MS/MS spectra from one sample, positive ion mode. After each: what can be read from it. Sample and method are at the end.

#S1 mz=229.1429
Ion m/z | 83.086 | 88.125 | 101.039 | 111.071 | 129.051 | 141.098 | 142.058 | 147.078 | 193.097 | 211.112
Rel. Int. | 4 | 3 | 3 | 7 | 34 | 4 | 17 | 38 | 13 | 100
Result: Best ion formula, uncertain: C12H21O4+. This scan alone may not settle the call. Some main peaks are unassigned, so the spectrum may be mixed. RT 230 s.

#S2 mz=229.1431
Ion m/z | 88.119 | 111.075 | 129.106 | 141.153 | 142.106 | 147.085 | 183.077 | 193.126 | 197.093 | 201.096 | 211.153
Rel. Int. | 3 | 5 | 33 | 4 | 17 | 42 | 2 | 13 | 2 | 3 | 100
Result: Best ion formula, uncertain: C12H21O4+. This scan alone may not settle the call. Some main peaks are unassigned, so the spectrum may be mixed. RT 231 s.

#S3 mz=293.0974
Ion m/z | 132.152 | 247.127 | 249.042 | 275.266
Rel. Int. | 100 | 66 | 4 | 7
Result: Best ion formula, uncertain: C10H17N2O8+. This ion alone may not settle the call. Some main peaks are unassigned, so the spectrum may be mixed. RT 231 s.

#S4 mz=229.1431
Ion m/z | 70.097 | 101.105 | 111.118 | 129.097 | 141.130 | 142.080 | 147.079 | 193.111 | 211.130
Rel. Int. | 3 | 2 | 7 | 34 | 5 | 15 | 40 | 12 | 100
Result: Best ion formula, uncertain: C12H21O4+. This scan alone may not settle the call. Some main peaks are unassigned, so the spectrum may be mixed. RT 234 s.

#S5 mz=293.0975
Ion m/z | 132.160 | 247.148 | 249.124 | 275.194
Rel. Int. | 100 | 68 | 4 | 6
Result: Best ion formula, uncertain: C10H17N2O8+. This ion alone may not settle the call. Some main peaks are unassigned, so the spectrum may be mixed. RT 228 s.

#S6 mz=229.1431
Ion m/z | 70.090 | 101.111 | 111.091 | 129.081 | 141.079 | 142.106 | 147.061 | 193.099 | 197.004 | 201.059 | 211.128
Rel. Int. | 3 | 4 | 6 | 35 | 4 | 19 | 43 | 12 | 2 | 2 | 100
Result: Best ion formula, uncertain: C12H21O4+. This scan alone may not settle the call. Some main peaks are unassigned, so the spectrum may be mixed. RT 228 s.

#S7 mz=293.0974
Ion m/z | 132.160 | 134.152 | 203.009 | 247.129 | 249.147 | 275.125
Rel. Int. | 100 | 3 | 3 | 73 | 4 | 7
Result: Best ion formula, uncertain: C10H17N2O8+. This ion alone may not settle the call. Some main peaks are unassigned, so the spectrum may be mixed. RT 225 s.

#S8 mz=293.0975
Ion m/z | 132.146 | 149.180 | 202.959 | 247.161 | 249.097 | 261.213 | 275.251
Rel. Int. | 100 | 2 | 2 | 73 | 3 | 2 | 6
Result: Best ion formula, uncertain: C10H17N2O8+. This ion alone may not settle the call. Some main peaks are unassigned, so the spectrum may be mixed. RT 227 s.

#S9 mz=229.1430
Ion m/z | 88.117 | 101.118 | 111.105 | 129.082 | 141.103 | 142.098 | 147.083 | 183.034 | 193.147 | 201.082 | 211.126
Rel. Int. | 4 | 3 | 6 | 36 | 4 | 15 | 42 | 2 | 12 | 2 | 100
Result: Best ion formula, uncertain: C12H21O4+. This scan alone may not settle the call. Some main peaks are unassigned, so the spectrum may be mixed. RT 232 s.

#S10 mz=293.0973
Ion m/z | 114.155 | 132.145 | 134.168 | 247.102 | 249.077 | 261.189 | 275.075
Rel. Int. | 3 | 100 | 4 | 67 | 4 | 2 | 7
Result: Best ion formula, uncertain: C10H17N2O8+. This ion alone may not settle the call. Some main peaks are unassigned, so the spectrum may be mixed. RT 232 s.

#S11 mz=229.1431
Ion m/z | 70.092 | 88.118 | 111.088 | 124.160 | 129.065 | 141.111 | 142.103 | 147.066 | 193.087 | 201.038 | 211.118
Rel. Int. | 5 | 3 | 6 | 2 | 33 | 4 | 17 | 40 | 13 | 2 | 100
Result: The ion is C12H21O4+. This scan alone may not settle the call. Some main peaks are unassigned, so the spectrum may be mixed. RT 224 s.

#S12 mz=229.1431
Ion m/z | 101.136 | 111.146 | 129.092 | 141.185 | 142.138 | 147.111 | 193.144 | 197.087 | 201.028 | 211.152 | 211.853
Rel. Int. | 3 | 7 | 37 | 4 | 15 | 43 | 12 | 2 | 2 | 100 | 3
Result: Best ion formula, uncertain: C12H21O4+. This scan alone may not settle the call. Some main peaks are unassigned, so the spectrum may be mixed. RT 233 s.

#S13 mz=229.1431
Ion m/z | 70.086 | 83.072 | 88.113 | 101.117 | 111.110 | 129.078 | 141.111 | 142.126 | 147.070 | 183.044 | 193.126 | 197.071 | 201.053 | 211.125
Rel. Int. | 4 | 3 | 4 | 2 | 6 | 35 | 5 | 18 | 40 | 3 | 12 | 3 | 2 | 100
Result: Best ion formula, uncertain: C12H21O4+. This scan alone may not settle the call. Some main peaks are unassigned, so the spectrum may be mixed. RT 227 s.

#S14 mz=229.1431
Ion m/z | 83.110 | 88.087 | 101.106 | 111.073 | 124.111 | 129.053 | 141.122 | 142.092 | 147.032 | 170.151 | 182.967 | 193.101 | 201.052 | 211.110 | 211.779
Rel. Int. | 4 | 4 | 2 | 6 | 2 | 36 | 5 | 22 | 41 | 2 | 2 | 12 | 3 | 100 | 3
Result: Best ion formula, uncertain: C12H21O4+. This scan alone may not settle the call. Some main peaks are unassigned, so the spectrum may be mixed. RT 223 s.

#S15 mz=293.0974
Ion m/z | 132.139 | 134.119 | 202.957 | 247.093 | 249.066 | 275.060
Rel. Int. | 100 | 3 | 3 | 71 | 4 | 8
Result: Best ion formula, uncertain: C10H17N2O8+. This ion alone may not settle the call. Some main peaks are unassigned, so the spectrum may be mixed. RT 224 s.

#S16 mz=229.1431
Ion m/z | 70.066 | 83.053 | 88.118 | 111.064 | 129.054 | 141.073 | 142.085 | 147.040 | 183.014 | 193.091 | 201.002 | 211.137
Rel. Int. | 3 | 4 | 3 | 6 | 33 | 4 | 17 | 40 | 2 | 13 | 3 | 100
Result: The ion is C12H21O4+. This scan alone may not settle the call. Some main peaks are unassigned, so the spectrum may be mixed. RT 229 s.

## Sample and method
Source: Homo sapiens
Mass spectrometer: LTQ Orbitrap Velos (Thermo Scientific)
Preparation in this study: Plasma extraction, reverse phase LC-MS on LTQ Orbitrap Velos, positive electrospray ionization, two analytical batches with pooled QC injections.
Material: maternal plasma
Data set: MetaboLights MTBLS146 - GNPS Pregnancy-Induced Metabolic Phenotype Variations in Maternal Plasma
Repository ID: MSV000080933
